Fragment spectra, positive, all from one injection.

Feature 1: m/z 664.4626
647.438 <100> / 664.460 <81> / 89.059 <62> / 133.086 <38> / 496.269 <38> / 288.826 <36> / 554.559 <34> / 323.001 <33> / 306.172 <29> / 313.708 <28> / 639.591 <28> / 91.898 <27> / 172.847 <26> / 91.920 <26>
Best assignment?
Ion formula probably C34H66NO11+. This spectrum alone may not be enough to confirm it. RT = 687 s

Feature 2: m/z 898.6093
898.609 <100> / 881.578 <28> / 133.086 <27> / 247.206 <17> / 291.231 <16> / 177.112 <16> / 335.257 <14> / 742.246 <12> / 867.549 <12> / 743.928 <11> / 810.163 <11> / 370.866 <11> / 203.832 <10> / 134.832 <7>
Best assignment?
Ion formula probably C45H88NO16+. RT = 717 s

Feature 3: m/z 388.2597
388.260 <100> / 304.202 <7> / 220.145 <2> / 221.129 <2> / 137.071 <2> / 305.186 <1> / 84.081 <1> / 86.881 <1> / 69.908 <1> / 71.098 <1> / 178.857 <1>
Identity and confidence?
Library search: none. Formula candidates: C22H34N3O3+ 0.79. Top candidate: [M+H]+ of C22H33N3O3. Under C22H34N3O3+: peaks explained: 305.186 C17H25N2O3+, 304.202 C17H26N3O2+, 221.129 C12H17N2O2+, 220.145 C12H18N3O+, 137.071 C7H9N2O+, 84.081 C5H10N+. RT = 532 s

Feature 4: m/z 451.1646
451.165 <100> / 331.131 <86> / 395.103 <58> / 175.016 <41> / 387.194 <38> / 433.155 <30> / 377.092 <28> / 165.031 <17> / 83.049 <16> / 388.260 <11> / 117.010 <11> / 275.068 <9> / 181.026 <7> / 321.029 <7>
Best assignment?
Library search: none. Formula candidates: C19H33O8P2+ 0.79; C24H29NaO5P+ 0.11. Top candidate: [M+H]+ of C19H32O8P2. Under C19H33O8P2+: assigned ions: 433.155 C19H31O7P2+, 395.103 C15H25O8P2+, 377.092 C15H23O7P2+, 321.029 C11H15O7P2+, 181.026 C5H10O5P+, 175.016 C6H8O4P+, 165.031 C5H10O4P+, 83.049 C5H7O+. Losses from the precursor: H2O to 433.155, C4H8 to 395.103. RT = 532 s

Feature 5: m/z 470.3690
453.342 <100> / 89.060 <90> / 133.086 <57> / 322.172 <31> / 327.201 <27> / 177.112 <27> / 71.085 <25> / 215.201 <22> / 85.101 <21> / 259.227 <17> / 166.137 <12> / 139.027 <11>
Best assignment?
Tentatively CCCCCCCCCOCCOCCOCCOCCOCCOCCOCCO (C23H48O8, [M+NH4]+). Class: Organooxygen compounds. RT = 648 s.
Peaks:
- 453.342: C23H49O8+ loss of NH3
- 327.201: C14H31O8+
- 215.201: C13H27O2+
- 177.112: C8H17O4+
- 133.086: C6H13O3+
- 89.060: C4H9O2+
- 85.101: C6H13+
- 71.085: C5H11+
Chance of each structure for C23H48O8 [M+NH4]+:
- CCCCCCCCCOCCOCCOCCOCCOCCOCCOCCO, p=59%
- other, p=41%

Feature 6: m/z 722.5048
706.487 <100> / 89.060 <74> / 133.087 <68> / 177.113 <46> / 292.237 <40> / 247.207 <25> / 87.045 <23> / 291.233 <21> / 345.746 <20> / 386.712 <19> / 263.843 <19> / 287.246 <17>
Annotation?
Ion formula probably C37H72NO12+. RT = 718 s.
Peaks:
- 133.087: C6H13O3+
- 89.060: C4H9O2+
- 87.045: C4H7O2+
Chance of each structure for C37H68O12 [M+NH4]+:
- CCCCCCCCCc1ccc(OCCOCCOCCOCCOCCOCCOCCOCCOCCOCCOCCO)cc1, p=16%
- other, p=84%

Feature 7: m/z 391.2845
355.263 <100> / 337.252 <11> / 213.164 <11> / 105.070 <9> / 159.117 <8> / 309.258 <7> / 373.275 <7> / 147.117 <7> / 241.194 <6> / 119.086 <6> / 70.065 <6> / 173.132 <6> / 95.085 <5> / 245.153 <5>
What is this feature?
Ion C24H39O4+, likely [M+H]+ of C24H38O4; structure open. Class: Steroids and steroid derivatives. RT = 480 s.
Peaks:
- 355.263: C24H35O2+ loss of 2 H2O
- 337.252: C24H33O+ loss of 3 H2O
- 309.258: C23H33+ loss of CH6O4
- 245.153: C16H21O2+
- 241.194: C18H25+
- 213.164: C16H21+
- 173.132: C13H17+
- 159.117: C12H15+
- 147.117: C11H15+
- 119.086: C9H11+
- 105.070: C8H9+
- 95.085: C7H11+
Chance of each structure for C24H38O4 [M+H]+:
- 3alpha,12beta-Dihydroxy-5beta-chol-9(11)-en-24-oic Acid, CC(CCC(=O)O)C1CCC2C3CCC4CC(O)CCC4(C)C3=CC(O)C12C, p=15%
- 3beta-Hydroxy-11-oxo-5beta-cholan-24-oic Acid, CC(CCC(=O)O)C1CCC2C3CCC4CC(O)CCC4(C)C3C(=O)CC12C, p=8%
- 3alpha,7beta-Dihydroxy-5beta-chol-22-en-24-oic Acid, CC(C=CC(=O)O)C1CCC2C3C(O)CC4CC(O)CCC4(C)C3CCC12C, p=6%
- 7beta-Hydroxy-12-oxo-5beta-cholan-24-oic Acid, CC(CCC(=O)O)C1CCC2C3C(O)CC4CCCCC4(C)C3CC(=O)C12C, p=5%
- 3beta,6beta-Dihydroxychol-4-en-24-oic Acid, CC(CCC(=O)O)C1CCC2C3CC(O)C4=CC(O)CCC4(C)C3CCC12C, p=4%
- other, p=62%

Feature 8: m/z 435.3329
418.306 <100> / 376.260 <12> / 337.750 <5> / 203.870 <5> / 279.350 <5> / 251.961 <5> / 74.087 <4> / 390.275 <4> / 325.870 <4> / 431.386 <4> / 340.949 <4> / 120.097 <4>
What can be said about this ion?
Ion formula probably C24H43N4O3+. RT = 584 s.
Peaks:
- 418.306: C24H40N3O3+ loss of NH3
- 390.275: C22H36N3O3+ loss of C2H7N
- 376.260: C21H34N3O3+ loss of C3H9N

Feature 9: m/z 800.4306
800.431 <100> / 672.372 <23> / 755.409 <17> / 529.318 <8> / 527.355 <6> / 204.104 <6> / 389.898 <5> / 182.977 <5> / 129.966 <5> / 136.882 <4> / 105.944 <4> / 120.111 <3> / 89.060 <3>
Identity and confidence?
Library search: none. Formula: undetermined. Losses from the precursor: CH3NO to 755.409. By mass alone: 89.060 C4H9O2+. RT = 550 s

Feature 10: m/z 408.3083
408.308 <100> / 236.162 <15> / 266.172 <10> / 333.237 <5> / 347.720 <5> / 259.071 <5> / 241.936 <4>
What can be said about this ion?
Ion formula probably C22H43NNaO4+. RT = 652 s.
Peaks:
- 408.308: C22H43NNaO4+ precursor
- 266.172: C13H25NNaO3+
- 236.162: C12H23NNaO2+

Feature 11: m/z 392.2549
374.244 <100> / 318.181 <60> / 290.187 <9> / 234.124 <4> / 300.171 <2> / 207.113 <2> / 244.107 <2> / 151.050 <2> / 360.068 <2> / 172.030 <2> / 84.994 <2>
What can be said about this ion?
Ion C21H34N3O4+, likely [M+H]+ of C21H33N3O4; structure open. RT = 568 s.
Peaks:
- 374.244: C21H32N3O3+ loss of H2O
- 318.181: C17H24N3O3+ loss of C4H10O
- 290.187: C16H24N3O2+

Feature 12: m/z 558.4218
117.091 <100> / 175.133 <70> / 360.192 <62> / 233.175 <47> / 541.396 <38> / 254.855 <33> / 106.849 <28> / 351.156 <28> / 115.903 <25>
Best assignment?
Ion formula probably C27H60NO10+. This spectrum alone may not be enough to confirm it. RT = 561 s.
Peaks:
- 233.175: C12H25O4+
- 175.133: C9H19O3+
- 117.091: C6H13O2+
Chance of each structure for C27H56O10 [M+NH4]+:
- PPG (9), CC(O)COC(C)COC(C)COC(C)COC(C)COC(C)COC(C)COC(C)COC(C)CO, p=10%
- other, p=90%

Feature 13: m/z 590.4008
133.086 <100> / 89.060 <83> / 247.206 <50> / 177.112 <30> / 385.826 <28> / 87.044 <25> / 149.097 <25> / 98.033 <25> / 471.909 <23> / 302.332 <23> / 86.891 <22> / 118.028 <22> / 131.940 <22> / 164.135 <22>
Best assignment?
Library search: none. Formula candidates: C29H56N3O9+ 0.19. By mass alone: 133.086 C6H13O3+, 118.028 C7H4NO+, 89.060 C4H9O2+, 87.044 C4H7O2+. Often a marker: 133.086 (polyethylene glycol unit), 89.060 (polyethylene glycol unit); isomers are possible. RT = 675 s

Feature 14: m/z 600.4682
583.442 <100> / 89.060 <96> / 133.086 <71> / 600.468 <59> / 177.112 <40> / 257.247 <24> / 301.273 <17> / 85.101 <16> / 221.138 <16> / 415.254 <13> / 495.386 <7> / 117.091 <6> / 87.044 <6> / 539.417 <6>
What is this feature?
Tentatively Polidocanol, CCCCCCCCCCCCOCCOCCOCCOCCOCCOCCOCCOCCOCCO or a related isomer (C30H62O10, [M+NH4]+). Class: Organooxygen compounds. RT = 686 s.
Peaks:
- 600.468: C30H66NO10+ precursor
- 583.442: C30H63O10+ loss of NH3
- 415.254: C18H39O10+
- 301.273: C18H37O3+
- 257.247: C16H33O2+
- 221.138: C10H21O5+
- 177.112: C8H17O4+
- 133.086: C6H13O3+
- 117.091: C6H13O2+
- 89.060: C4H9O2+
- 87.044: C4H7O2+
- 85.101: C6H13+
Chance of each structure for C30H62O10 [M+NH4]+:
- Polidocanol, CCCCCCCCCCCCOCCOCCOCCOCCOCCOCCOCCOCCOCCO, p=55%
- other, p=45%

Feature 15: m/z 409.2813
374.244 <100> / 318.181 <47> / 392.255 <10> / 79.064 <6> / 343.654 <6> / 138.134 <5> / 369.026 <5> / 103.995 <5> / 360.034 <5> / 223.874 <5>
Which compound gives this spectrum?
Ion formula probably C21H37N4O4+. This ion alone may not settle the call. RT = 568 s.
Peaks:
- 392.255: C21H34N3O4+ loss of NH3
- 374.244: C21H32N3O3+ loss of H2O + NH3

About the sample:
Species: Bifidobacterium longum
Acquired on: Orbitrap Fusion Lumos
Preparation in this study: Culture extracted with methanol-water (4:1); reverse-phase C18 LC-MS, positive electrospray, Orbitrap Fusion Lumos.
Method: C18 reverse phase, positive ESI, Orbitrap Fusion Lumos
Time: 8 hours
Material: culture
Extract: methanol-water (4:1)
Treatment: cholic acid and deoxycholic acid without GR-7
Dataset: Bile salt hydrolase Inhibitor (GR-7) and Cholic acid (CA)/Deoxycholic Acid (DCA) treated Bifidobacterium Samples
